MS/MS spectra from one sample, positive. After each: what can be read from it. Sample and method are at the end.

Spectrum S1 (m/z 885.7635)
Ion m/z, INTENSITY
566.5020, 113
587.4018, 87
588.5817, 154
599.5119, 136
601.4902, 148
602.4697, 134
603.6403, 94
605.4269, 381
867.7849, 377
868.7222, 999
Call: Tentative composition C55H101N2O6+. This ion alone may not settle the call. Elutes at 26.8 min.

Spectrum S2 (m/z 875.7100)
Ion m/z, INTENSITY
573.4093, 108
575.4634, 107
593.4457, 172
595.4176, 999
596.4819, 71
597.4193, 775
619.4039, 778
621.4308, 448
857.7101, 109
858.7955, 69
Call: Ion formula C55H96NaO6+; adduct and structure open. A better scan would help confirm this. Elutes at 26.9 min.

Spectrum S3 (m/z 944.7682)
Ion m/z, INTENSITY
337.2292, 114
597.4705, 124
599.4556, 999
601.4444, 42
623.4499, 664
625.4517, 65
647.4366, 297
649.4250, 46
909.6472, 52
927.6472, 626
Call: Ion formula C61H102NO6+; adduct and structure open. A better scan would help confirm this. Elutes at 26.5 min.

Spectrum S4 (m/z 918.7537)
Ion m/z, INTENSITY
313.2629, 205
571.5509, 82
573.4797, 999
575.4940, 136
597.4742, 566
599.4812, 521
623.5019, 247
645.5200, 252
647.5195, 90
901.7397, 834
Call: Ion formula C59H100NO6+; adduct and structure open. Elutes at 26.6 min.

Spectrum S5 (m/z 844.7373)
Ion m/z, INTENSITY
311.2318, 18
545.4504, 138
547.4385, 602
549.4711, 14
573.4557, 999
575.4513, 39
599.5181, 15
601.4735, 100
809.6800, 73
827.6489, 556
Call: Ion formula C53H98NO6+; adduct and structure open. A better scan would help confirm this. Elutes at 26.6 min.

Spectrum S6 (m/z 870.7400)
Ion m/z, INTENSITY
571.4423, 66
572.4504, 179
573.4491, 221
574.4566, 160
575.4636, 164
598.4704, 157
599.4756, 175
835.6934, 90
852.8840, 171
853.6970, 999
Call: Tentative composition C55H98NO6+. What was isolated is the M+2 isotope of that ion. Elutes at 26.3 min.

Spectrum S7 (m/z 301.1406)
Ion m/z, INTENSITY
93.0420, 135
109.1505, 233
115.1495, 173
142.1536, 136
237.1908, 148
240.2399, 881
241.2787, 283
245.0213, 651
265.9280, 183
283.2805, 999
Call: Tentative composition C16H22NaO4+. A better scan would help confirm this. Some main peaks are unassigned, so the spectrum may be mixed. Elutes at 26.4 min.

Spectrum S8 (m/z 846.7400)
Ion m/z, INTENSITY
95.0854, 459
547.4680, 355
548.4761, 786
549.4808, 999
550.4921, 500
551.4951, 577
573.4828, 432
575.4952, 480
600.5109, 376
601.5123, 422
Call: Tentative composition C53H98NO6+. What was isolated is the M+2 isotope of that ion. Elutes at 26.8 min.

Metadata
Instrument: LTQ Velos ETD
Method: LC-MS/MS lipidomics, positive mode
Run type: pooled QC
Title: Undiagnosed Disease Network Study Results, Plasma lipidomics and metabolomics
